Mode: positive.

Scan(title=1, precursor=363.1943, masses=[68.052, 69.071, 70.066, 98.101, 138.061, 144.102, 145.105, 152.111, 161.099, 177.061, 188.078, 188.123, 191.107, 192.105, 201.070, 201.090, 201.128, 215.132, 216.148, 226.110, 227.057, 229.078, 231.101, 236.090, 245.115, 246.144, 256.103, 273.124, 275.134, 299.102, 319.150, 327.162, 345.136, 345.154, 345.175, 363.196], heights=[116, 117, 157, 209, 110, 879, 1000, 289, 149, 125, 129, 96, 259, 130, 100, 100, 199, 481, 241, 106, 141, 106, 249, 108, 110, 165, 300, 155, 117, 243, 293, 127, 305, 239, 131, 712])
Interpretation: Fragments with one fitting formula: 70.066 C4H8N+, 69.071 C5H9+. Possible markers: 70.066 (proline immonium). No formula scored well. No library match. Eluted at 2.3 min.

Scan(title=2, precursor=234.0626, masses=[53.016, 54.036, 56.053, 65.020, 66.036, 80.025, 81.010, 93.009, 107.036, 110.038, 126.053, 132.082, 134.074, 135.029, 135.068, 136.013, 142.064, 146.058, 146.101, 148.025, 148.049, 160.086, 161.107, 162.058, 162.093, 174.090, 188.057, 188.116, 190.070, 206.068, 216.049, 216.082, 216.111, 216.156, 217.041, 219.062], heights=[24, 12, 36, 17, 13, 36, 21, 43, 39, 58, 21, 20, 68, 1000, 23, 119, 16, 45, 13, 13, 25, 14, 19, 15, 14, 50, 264, 41, 181, 15, 16, 12, 12, 26, 16, 28], ion=["", "", "", "", "", "", "", "C4HN2O+", "", "", "", "", "", "C5H3N4O+ (C4H5NO2 lost)", "", "", "", "", "", "", "", "", "", "", "", "", "C8H6N5O+ (CH2O2 lost)", "", "", "", "", "", "", "", "", ""])
Interpretation: Tentative composition C9H8N5O3+. Eluted at 2.2 min.

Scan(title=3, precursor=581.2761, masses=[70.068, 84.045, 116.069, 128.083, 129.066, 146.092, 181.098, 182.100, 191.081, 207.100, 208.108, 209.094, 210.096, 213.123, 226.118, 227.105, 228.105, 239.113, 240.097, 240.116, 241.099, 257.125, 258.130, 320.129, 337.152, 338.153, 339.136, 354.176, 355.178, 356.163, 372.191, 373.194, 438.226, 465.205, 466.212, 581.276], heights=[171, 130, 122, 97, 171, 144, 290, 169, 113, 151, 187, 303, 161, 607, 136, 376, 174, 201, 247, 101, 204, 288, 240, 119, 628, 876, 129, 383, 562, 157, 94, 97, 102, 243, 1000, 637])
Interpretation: Ion C25H38N7O9+, likely [M+H]+ of C25H37N7O9; structure open. The selected precursor is its M+1 isotope peak. Eluted at 2.2 min.

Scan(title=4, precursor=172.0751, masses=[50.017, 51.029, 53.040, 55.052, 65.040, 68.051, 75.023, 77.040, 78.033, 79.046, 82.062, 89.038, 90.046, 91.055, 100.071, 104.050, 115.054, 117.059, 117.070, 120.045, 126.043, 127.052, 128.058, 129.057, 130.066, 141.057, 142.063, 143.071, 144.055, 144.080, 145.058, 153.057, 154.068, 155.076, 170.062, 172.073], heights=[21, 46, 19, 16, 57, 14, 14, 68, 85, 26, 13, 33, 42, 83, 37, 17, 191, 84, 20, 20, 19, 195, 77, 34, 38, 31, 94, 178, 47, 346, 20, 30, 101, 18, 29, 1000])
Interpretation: Mass differences fit CO to 144.080, C2H2O to 130.066. Fragments with one fitting formula: 144.055 C8H6N3+, 143.071 C7H11O3+, 130.066 C9H8N+, 117.070 C9H9+, 115.054 C9H7+, 91.055 C7H7+, 89.038 C7H5+, 77.040 C6H5+. Possible markers: 91.055 (benzyl or tropylium). No formula scored well. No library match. Eluted at 2.2 min.

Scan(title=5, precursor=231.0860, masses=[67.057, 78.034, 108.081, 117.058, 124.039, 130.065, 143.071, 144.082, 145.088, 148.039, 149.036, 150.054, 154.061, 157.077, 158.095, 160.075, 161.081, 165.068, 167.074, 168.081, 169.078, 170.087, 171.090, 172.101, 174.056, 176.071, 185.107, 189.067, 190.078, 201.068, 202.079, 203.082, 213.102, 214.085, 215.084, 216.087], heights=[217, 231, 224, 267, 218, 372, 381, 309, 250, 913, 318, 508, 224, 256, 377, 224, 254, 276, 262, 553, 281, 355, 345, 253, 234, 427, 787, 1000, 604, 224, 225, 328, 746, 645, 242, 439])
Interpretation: Fragments with one fitting formula: 130.065 C9H8N+, 108.081 C7H10N+, 78.034 C5H4N+. Possible markers: 130.065 (indole methylene). No formula scored well. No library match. Eluted at 2.3 min.

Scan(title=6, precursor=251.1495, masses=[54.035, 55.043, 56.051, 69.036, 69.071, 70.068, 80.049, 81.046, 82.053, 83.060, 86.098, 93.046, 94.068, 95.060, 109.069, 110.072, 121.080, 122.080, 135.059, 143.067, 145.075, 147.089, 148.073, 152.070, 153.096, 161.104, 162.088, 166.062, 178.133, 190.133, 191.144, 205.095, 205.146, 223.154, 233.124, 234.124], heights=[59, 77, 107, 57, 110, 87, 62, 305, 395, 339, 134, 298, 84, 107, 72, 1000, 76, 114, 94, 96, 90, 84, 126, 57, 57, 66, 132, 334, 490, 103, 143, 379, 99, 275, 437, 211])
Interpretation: Mass differences fit NH3 to 234.124, CO to 223.154. Fragments with one fitting formula: 83.060 C4H7N2+, 69.071 C5H9+, 54.035 C3H4N+. No formula scored well. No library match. Eluted at 2.2 min.

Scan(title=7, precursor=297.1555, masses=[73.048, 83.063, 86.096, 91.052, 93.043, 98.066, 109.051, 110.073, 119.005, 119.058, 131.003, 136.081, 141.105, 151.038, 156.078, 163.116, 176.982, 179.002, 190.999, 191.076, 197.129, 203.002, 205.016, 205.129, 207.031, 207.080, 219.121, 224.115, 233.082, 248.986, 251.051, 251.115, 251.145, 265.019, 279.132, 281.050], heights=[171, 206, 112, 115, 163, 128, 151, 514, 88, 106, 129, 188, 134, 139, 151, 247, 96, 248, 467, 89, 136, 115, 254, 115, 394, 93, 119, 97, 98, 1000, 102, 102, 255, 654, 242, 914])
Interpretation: Mass differences fit C2H6O to 251.115. Fragments with one fitting formula: 86.096 C5H12N+. No formula scored well. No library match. Eluted at 2.3 min.

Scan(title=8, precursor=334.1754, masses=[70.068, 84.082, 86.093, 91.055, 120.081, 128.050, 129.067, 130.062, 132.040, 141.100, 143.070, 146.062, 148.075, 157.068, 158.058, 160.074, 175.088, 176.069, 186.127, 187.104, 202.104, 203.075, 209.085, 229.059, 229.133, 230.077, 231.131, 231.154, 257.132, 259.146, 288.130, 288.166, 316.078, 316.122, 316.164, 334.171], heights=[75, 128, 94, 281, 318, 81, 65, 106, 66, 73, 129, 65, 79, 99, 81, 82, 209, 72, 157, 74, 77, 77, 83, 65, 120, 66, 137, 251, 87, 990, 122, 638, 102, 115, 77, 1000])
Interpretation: Fragments with one fitting formula: 128.050 C9H6N+, 120.081 C8H10N+, 91.055 C7H7+. Possible markers: 120.081 (phenylalanine immonium), 91.055 (benzyl or tropylium). No formula scored well. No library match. Eluted at 2.2 min.

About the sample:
Source given for the study: vinegar
MS platform: Agilent 5977B,  TripleTOF5600
Material: commercial vinegar
Study: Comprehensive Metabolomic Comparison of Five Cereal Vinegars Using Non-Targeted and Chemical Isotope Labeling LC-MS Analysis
